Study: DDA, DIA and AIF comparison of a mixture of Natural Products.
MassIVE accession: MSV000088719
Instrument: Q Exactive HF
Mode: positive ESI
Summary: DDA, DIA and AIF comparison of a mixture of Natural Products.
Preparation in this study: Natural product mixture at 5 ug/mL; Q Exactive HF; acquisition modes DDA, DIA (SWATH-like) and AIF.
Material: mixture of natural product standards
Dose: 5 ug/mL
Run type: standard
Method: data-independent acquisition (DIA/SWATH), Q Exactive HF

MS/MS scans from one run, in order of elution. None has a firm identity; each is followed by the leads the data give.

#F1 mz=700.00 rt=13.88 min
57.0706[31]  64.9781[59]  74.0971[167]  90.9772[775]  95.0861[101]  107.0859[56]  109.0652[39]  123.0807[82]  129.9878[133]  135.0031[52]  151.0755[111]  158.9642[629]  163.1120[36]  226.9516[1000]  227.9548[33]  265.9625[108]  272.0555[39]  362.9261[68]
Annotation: Likely inorganic or metal-containing ion. A better scan would help confirm this. (p = 0.78)

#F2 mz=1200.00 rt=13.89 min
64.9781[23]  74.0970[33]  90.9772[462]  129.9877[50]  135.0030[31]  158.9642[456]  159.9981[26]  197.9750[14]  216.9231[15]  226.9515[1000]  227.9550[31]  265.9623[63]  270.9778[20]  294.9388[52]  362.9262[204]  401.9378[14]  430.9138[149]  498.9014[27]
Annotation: Reads as salt cluster ion (C28H39NO26F3Na13K+). (p = 0.54)

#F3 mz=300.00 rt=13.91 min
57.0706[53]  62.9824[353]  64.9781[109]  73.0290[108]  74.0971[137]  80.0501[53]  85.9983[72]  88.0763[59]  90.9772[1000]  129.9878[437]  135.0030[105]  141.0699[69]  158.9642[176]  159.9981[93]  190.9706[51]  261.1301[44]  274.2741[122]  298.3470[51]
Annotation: Likely inorganic or metal-containing ion. A better scan would help confirm this. (p = 0.78)

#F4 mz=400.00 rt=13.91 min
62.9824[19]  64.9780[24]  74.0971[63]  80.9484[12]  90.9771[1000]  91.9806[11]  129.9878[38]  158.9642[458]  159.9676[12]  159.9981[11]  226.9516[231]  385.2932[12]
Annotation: Likely inorganic or metal-containing ion. (p = 0.80)

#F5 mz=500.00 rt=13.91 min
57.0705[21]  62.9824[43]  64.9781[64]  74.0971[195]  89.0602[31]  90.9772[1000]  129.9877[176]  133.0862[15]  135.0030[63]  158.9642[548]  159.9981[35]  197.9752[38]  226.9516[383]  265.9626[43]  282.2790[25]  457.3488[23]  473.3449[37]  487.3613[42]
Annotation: Likely inorganic or metal-containing ion. A better scan would help confirm this. (p = 0.78)

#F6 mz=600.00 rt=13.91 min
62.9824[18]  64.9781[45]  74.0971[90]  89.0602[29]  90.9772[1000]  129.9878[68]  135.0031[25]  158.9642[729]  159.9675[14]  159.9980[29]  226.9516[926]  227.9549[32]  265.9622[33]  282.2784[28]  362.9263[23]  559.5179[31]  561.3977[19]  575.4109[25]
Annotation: Likely inorganic or metal-containing ion. (p = 0.80)

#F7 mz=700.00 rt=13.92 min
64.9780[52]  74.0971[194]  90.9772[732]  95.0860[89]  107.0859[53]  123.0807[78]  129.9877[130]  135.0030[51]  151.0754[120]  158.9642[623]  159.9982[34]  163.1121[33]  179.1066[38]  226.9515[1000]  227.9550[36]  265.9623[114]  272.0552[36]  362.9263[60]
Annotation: Likely inorganic or metal-containing ion. A better scan would help confirm this. (p = 0.78)

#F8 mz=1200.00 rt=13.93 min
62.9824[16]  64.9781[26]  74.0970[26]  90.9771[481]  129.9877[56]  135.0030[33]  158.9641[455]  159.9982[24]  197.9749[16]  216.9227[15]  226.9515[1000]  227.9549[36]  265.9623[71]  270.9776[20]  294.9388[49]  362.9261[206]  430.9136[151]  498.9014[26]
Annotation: Reads as salt cluster ion (C28H39NO26F3Na13K+). (p = 0.54)

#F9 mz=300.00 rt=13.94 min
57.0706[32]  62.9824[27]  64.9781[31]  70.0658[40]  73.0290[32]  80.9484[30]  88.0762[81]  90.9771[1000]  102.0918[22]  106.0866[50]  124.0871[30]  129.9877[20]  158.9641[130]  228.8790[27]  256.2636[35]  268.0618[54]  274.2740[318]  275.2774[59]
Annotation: Likely inorganic or metal-containing ion. A better scan would help confirm this. (p = 0.78)

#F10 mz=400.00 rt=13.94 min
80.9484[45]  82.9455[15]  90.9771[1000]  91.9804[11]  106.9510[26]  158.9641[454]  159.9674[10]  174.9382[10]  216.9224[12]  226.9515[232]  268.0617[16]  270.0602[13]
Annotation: Likely inorganic or metal-containing ion. (p = 0.80)

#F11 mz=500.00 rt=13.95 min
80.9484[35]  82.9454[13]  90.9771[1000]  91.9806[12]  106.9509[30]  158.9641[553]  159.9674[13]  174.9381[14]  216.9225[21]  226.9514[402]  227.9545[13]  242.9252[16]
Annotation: Likely inorganic or metal-containing ion. (p = 0.80)

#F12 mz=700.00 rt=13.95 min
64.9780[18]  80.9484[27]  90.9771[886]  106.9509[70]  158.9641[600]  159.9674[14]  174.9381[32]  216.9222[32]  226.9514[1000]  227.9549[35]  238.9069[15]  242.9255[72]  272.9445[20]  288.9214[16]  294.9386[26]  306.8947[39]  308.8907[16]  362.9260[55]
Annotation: Likely inorganic or metal-containing ion. (p = 0.80)

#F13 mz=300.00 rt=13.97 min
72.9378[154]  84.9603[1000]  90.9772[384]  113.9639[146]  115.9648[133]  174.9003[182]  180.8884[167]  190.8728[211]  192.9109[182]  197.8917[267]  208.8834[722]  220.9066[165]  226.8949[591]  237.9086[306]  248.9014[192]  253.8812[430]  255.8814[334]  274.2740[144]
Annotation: Likely inorganic or metal-containing ion. (p = 0.80)

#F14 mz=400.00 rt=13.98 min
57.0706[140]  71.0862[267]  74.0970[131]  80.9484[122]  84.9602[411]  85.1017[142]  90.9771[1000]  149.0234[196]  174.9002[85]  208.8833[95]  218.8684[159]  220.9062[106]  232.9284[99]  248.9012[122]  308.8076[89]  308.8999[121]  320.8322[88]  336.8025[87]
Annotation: Likely inorganic or metal-containing ion. (p = 0.80)

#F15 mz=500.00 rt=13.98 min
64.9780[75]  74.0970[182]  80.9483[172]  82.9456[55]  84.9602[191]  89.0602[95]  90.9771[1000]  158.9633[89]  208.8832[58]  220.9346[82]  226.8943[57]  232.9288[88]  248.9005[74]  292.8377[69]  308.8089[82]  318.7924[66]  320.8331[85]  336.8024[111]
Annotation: Likely inorganic or metal-containing ion. (p = 0.80)
